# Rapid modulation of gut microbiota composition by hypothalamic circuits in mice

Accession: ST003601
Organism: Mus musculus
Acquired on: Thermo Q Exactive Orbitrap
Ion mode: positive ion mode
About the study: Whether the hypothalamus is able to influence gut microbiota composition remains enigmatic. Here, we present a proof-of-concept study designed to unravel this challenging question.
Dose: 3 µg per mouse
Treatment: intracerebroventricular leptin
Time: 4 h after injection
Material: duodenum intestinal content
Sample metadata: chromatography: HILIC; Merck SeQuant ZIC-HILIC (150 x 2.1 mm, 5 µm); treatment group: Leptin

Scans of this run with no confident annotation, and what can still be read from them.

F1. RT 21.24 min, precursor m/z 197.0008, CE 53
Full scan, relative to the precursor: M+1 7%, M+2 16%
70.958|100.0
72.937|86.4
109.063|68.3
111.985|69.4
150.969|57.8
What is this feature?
Reads as inorganic or metal-containing ion. (p = 0.65)

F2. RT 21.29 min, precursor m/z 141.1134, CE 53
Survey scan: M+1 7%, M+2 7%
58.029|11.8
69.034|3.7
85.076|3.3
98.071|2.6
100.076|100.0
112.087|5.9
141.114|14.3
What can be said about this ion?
The ion is C6H13N4+.

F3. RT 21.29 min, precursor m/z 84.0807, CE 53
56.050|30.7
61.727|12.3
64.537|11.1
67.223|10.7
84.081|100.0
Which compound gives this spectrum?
Precursor loses C2H4 to 56.050. The ion is C5H10N+. A better scan would help confirm this. The spectrum may be mixed.

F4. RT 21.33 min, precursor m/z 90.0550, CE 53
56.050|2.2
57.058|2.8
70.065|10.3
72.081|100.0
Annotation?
The ion is C3H8NO2+. Some main peaks are unassigned, so the spectrum may be mixed. The spectrum may be mixed.

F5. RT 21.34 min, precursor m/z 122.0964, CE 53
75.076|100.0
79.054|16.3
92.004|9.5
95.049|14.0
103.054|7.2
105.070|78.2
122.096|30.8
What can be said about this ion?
Precursor loses NH3 to 105.070. The ion is C8H12N+. The spectrum may be mixed.

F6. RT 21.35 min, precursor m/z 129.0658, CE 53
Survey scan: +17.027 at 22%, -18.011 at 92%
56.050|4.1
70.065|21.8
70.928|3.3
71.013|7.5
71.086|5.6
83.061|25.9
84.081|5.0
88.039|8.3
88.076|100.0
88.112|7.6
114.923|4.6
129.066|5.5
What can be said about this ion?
Precursor loses CH2O2 to 83.061. Ion C5H9N2O2+, likely [M+H]+ of C5H8N2O2; structure open. Some main peaks are unassigned, so the spectrum may be mixed.

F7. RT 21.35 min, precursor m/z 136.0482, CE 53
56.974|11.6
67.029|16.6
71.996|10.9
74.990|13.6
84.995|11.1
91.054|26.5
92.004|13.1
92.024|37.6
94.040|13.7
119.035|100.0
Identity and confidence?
The ion is C4H7N3NaO+. This ion alone may not settle the call. The spectrum may be mixed.

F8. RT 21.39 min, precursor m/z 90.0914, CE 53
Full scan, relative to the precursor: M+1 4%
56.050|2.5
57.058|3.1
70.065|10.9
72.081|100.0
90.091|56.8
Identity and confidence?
Precursor loses H2O to 72.081. Likely Dimethylethanolamine, CN(C)CCO (C4H11NO, [M+H]+). (p = 0.77).
Structure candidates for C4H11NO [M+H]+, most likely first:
  Dimethylethanolamine, CN(C)CCO (77%)
  other (23%)

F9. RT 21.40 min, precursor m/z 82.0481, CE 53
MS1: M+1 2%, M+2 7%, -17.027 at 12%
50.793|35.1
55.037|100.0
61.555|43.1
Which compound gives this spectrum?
Precursor loses HCN to 55.037. The ion is C4H5N2+. What was isolated is the M+1 isotope of that ion.

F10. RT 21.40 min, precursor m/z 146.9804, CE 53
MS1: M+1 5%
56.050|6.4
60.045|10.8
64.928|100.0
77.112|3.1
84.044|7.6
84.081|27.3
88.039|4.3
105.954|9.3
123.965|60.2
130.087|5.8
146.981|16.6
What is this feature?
Reads as inorganic or metal-containing ion. (p = 0.80)

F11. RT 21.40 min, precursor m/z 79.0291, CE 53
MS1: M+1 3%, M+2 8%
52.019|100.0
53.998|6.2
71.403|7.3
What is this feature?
Precursor loses HCN to 52.019. The ion is C4H3N2+. A better scan would help confirm this. (p = 0.94)

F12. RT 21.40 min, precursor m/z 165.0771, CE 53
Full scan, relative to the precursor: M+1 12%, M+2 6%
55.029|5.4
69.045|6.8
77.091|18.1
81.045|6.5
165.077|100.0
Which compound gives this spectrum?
Ion C7H9N4O+, likely [M+H]+ of C7H8N4O; structure open. A better scan would help confirm this. (p = 0.88).
Structure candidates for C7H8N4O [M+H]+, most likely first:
  1,7-dimethylpurin-6-one, Cn1cnc2ncn(C)c2c1=O (8%)
  6H-purin-6-one, 1,9-dihydro-1,9-dimethyl-, Cn1cnc2c(ncn2C)c1=O (6%)
  6-methoxy-9-methylpurine, COc1ncnc2c1ncn2C (4%)
  other (82%)

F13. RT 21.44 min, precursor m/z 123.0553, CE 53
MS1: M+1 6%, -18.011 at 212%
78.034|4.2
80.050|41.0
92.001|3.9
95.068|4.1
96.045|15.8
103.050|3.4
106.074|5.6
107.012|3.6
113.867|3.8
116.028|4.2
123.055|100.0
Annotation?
Precursor loses HCN to 96.045, HNCO to 80.050, CH3NO to 78.034. Tentatively Nicotinamide, NC(=O)c1cccnc1 or a related isomer (C6H6N2O, [M+H]+). Likely class: Pyridines and derivatives. (p = 0.69).
Structure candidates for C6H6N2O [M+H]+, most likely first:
  Nicotinamide, NC(=O)c1cccnc1 (45%)
  other (55%)

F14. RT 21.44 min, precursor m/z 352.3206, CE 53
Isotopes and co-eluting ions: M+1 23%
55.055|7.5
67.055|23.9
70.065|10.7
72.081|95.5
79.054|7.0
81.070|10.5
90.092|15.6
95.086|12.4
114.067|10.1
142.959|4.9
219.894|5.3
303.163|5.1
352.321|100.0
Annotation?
Tentatively 2-(dimethylamino)ethyl (9Z,12Z)-octadeca-9,12-dienoate, CCCCCC=CCC=CCCCCCCCC(=O)OCCN(C)C or a related isomer (C22H41NO2, [M+H]+). (p = 0.56).
Structure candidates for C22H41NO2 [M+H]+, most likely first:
  2-(dimethylamino)ethyl (9Z,12Z)-octadeca-9,12-dienoate, CCCCCC=CCC=CCCCCCCCC(=O)OCCN(C)C (56%)
  N-(1-hydroxybutan-2-yl)octadeca-9,12-dienamide, CCCCCC=CCC=CCCCCCCCC(=O)NC(CC)CO (5%)
  other (39%)

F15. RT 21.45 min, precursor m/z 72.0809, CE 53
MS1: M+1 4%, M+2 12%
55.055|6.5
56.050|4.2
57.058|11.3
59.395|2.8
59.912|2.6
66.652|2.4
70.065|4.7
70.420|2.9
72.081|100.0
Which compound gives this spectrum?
Precursor loses NH3 to 55.055. The ion is C4H10N+. Possibly formed in the source. (p = 1.00)
